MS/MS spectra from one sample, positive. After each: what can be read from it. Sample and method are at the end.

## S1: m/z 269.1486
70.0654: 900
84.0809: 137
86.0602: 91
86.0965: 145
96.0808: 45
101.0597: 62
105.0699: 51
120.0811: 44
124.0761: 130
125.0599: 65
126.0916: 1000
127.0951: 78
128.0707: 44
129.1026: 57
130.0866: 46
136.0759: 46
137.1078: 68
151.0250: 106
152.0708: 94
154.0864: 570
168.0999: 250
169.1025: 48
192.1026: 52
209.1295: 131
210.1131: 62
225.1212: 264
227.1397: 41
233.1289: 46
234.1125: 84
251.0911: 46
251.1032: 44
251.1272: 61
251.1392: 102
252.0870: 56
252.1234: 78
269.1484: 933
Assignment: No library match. Formula: undetermined. Losses from the precursor: H2O to 251.1392. Fragments with one fitting formula: 154.0864 C8H12NO2+, 152.0708 C8H10NO2+, 126.0916 C7H12NO+, 124.0761 C7H10NO+, 86.0965 C5H12N+, 86.0602 C4H8NO+, 84.0809 C5H10N+, 70.0654 C4H8N+. RT = 2.2 min

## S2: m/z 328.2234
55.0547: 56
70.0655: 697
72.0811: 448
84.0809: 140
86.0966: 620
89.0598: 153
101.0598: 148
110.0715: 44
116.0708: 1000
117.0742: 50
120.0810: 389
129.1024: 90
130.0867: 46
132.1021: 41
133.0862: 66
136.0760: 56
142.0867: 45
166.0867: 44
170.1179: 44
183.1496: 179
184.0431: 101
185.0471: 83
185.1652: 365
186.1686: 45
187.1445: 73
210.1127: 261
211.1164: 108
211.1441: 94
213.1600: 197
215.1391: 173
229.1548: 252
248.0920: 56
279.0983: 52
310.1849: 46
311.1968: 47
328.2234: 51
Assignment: [M+H]+ of C16H29N3O4; a weak lead is Leu-Val-Pro, CC(C)CC(N)C(=O)NC(C(=O)N1CCCC1C(=O)O)C(C)C or something close to it. Class: Carboxylic acids and derivatives. Confidence 0.52. RT = 2.2 min

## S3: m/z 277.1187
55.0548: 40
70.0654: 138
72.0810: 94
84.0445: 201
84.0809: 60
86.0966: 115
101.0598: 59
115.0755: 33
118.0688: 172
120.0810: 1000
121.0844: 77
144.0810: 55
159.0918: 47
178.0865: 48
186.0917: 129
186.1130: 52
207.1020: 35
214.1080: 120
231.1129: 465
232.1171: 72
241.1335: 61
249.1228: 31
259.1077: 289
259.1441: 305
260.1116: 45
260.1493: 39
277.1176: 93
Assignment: [M+H]+ of C14H16N2O4; a weak lead is 3-(5-benzyl-3,6-dioxopiperazin-2-yl)propanoic acid, O=C(O)CCC1NC(=O)C(Cc2ccccc2)NC1=O or something close to it. Class: Carboxylic acids and derivatives. Confidence 0.63. RT = 2.2 min.
Ranked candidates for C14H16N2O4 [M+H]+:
3-(5-benzyl-3,6-dioxopiperazin-2-yl)propanoic acid, O=C(O)CCC1NC(=O)C(Cc2ccccc2)NC1=O, p=63%
not listed, p=37%

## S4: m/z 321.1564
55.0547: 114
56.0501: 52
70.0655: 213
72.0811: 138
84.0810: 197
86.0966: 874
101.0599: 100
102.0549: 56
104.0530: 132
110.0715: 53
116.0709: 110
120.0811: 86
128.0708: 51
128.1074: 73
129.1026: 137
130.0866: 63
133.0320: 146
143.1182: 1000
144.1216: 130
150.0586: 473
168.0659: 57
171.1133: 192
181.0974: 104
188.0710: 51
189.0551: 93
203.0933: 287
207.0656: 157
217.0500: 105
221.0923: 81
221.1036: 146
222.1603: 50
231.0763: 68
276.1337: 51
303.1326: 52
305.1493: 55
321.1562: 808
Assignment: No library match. Formula: undetermined. Fragments with one fitting formula: 171.1133 C8H15N2O2+, 143.1182 C7H15N2O+, 129.1026 C6H13N2O+, 86.0966 C5H12N+, 84.0810 C5H10N+, 72.0811 C4H10N+, 70.0655 C4H8N+, 55.0547 C4H7+. RT = 2.2 min

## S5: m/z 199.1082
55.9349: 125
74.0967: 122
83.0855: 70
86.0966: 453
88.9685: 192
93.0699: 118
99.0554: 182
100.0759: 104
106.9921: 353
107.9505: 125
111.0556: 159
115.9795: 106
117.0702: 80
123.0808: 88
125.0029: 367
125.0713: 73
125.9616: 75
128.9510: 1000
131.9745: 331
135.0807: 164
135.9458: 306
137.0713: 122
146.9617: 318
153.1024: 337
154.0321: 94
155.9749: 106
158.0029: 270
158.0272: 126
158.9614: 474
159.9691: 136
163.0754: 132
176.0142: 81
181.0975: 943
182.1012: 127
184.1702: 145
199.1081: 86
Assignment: Ion formula probably C9H15N2O3+. Another ion of the same compound would help confirm this. Some main peaks are unassigned, so the spectrum may be mixed. RT = 2.2 min

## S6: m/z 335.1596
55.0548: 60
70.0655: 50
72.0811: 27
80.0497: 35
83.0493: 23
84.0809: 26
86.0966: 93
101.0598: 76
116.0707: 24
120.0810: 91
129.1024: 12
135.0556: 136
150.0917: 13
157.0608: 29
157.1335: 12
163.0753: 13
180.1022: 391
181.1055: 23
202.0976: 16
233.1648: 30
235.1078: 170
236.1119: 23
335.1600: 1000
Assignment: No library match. Ranked ion formulas (unconfirmed): C17H23N2O5+ (91% of fragment height). Fragments with one fitting formula: 157.0608 C6H9N2O3+, 120.0810 C8H10N+, 101.0598 C5H9O2+, 86.0966 C5H12N+, 80.0497 C5H6N+, 72.0811 C4H10N+, 70.0655 C4H8N+, 55.0548 C4H7+. RT = 2.3 min

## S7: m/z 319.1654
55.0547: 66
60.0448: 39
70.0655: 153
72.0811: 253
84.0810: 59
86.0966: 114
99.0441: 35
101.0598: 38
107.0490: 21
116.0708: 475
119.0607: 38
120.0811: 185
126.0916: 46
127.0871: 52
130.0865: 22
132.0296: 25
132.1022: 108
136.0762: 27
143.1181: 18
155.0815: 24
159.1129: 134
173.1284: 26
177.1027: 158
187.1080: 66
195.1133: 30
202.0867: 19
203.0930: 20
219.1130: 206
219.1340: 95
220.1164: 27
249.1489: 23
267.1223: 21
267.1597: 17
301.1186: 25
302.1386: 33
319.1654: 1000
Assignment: Ion C17H23N2O4+, likely [M+H]+ of C17H22N2O4; structure open. A better scan would help confirm this. Confidence 0.73. RT = 2.3 min

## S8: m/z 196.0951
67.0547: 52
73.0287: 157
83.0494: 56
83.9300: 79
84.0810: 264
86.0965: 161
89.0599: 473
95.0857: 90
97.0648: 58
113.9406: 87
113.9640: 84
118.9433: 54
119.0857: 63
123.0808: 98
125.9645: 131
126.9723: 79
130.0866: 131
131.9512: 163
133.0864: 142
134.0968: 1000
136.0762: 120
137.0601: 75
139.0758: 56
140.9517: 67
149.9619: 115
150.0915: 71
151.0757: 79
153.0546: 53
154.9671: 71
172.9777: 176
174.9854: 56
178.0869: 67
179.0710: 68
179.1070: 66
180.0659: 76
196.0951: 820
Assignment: Ion formula probably C8H15NNaO3+. Another ion of the same compound would help confirm this. RT = 2.3 min

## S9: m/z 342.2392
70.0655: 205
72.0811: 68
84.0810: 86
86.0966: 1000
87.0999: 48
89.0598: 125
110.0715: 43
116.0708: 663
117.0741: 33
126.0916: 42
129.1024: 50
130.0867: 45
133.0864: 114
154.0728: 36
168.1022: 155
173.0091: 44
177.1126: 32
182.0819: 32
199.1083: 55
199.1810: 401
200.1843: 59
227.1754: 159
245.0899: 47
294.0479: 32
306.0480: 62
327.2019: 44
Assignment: [M+H]+ of C17H31N3O4; a weak lead is Ile-Ile-Pro, CCC(C)C(N)C(=O)NC(C(=O)N1CCCC1C(=O)O)C(C)CC or something close to it. Class: Carboxylic acids and derivatives. Confidence 0.52. RT = 2.3 min.
Ranked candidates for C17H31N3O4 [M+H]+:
Ile-Ile-Pro, CCC(C)C(N)C(=O)NC(C(=O)N1CCCC1C(=O)O)C(C)CC, p=24%
Ile-Leu-Pro, CCC(C)C(N)C(=O)NC(CC(C)C)C(=O)N1CCCC1C(=O)O, p=8%
Leu-Ile-Pro, CCC(C)C(NC(=O)C(N)CC(C)C)C(=O)N1CCCC1C(=O)O, p=5%
Leu-Leu-Pro, CC(C)CC(N)C(=O)NC(CC(C)C)C(=O)N1CCCC1C(=O)O, p=5%
not listed, p=58%

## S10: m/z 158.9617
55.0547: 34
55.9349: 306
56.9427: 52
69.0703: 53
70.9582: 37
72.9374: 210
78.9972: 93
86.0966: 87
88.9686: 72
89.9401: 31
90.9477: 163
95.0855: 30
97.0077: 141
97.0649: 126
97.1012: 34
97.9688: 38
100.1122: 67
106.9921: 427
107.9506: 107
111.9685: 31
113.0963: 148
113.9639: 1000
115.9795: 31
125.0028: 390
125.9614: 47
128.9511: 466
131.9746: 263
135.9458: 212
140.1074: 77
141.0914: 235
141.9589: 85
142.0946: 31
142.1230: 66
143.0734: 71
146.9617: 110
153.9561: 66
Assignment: Likely inorganic or metal-containing ion. Confidence 0.80. RT = 2.3 min

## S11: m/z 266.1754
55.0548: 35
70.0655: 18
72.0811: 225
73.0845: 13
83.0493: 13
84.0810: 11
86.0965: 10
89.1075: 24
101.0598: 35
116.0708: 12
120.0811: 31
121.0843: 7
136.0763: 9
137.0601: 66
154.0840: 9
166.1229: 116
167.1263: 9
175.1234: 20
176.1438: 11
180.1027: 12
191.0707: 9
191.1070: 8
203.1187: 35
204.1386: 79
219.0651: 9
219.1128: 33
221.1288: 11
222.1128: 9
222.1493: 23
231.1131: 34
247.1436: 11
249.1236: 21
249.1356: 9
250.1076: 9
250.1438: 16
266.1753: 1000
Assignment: Ion C15H24NO3+, likely [M+H]+ of C15H23NO3; structure open. Confidence 0.72. RT = 2.3 min.
Ranked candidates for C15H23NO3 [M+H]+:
oxprenolol, C=CCOc1ccccc1OCC(O)CNC(C)C, p=21%
not listed, p=79%

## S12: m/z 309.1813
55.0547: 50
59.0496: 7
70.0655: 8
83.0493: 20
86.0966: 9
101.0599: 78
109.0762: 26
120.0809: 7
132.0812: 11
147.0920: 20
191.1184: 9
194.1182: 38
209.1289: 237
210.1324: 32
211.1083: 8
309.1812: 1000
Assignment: Ion C16H25N2O4+, likely [M+H]+ of C16H24N2O4; structure open. A better scan would help confirm this. Confidence 0.81. RT = 2.4 min.
Ranked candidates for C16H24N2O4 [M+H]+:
COc1cc(CCC(=O)NCCCCNC(C)=O)ccc1O (in silico), p=18%
not listed, p=82%

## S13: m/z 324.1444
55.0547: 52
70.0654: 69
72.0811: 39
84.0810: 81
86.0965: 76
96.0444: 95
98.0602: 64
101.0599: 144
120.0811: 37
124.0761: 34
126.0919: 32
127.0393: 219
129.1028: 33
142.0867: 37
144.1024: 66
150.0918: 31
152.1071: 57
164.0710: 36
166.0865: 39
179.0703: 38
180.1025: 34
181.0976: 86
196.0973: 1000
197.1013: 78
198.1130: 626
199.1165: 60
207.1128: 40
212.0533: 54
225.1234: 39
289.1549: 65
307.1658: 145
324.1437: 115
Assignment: Ion C16H22NO6+, likely [M+H]+ of C16H21NO6; structure open. A better scan would help confirm this. Confidence 0.71. RT = 2.4 min

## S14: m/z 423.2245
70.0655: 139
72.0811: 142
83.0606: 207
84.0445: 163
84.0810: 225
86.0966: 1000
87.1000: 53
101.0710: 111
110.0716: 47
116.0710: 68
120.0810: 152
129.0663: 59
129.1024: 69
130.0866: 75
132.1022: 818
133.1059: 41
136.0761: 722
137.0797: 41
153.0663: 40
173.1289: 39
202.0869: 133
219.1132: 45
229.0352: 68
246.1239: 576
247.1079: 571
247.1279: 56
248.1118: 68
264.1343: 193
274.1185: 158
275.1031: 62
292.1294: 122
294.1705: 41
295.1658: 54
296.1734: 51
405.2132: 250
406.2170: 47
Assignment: [M+H]+ of C20H30N4O6; a weak lead is Gln-Tyr-Ile, CCC(C)C(NC(=O)C(Cc1ccc(O)cc1)NC(=O)C(N)CCC(N)=O)C(=O)O or something close to it. Class: Polypeptides. Confidence 0.52. RT = 2.4 min.
Ranked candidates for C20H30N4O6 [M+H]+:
Gln-Tyr-Leu, CC(C)CC(NC(=O)C(Cc1ccc(O)cc1)NC(=O)C(N)CCC(N)=O)C(=O)O, p=17%
Gln-Tyr-Ile, CCC(C)C(NC(=O)C(Cc1ccc(O)cc1)NC(=O)C(N)CCC(N)=O)C(=O)O, p=14%
not listed, p=69%

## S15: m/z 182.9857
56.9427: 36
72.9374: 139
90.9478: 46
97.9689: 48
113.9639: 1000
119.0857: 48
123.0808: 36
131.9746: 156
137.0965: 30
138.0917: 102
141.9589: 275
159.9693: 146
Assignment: Likely inorganic or metal-containing ion. Confidence 0.80. RT = 2.4 min

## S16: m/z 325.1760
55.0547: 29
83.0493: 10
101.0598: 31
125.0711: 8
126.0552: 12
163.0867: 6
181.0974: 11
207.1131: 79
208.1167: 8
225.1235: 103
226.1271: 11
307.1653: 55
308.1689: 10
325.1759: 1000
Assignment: Ion formula probably C16H25N2O5+. A better scan would help confirm this. Confidence 0.78. RT = 2.4 min

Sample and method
Organism: Homo sapiens
Acquired on: Q Exactive
Study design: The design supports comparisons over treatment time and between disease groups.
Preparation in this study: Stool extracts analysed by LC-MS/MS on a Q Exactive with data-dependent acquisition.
Run details: clinical group: ulcerative colitis; time: week 14; material: feces
Study: Untargeted Metabolomics Samples UCSD
Accession: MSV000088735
